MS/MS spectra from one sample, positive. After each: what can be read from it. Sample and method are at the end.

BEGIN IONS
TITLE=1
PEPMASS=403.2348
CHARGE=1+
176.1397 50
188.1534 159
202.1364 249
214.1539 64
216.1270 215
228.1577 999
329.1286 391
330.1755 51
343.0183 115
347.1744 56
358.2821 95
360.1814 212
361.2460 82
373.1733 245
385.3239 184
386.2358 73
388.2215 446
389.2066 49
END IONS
Tentative composition C26H31N2O2+. A better scan would help confirm this. Much of the strong signal is not assigned to this ion. Elutes at 1037 s.

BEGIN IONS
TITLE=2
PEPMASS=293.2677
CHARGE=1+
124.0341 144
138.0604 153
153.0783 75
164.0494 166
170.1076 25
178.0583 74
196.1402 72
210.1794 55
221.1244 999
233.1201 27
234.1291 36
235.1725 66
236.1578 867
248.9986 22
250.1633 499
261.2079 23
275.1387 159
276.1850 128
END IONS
The ion is C17H33N4+. A better scan would help confirm this. Much of the strong signal is not assigned to this ion. Elutes at 1007 s.

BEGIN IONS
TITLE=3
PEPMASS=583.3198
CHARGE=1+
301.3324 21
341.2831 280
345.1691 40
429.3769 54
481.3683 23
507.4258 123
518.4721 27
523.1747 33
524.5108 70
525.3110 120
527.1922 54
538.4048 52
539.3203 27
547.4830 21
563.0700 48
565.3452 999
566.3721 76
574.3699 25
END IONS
Tentative composition C32H48NaO8+. Much of the strong signal is not assigned to this ion. Elutes at 1038 s.

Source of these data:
Sample origin: Mus musculus
Study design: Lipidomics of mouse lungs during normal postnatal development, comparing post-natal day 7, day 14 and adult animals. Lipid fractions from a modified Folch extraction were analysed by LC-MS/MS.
This injection: method: LC-MS/MS lipidomics, HSS T3 column, Velos Orbitrap, positive mode; strain: C57BL/6J; material: lung
Study: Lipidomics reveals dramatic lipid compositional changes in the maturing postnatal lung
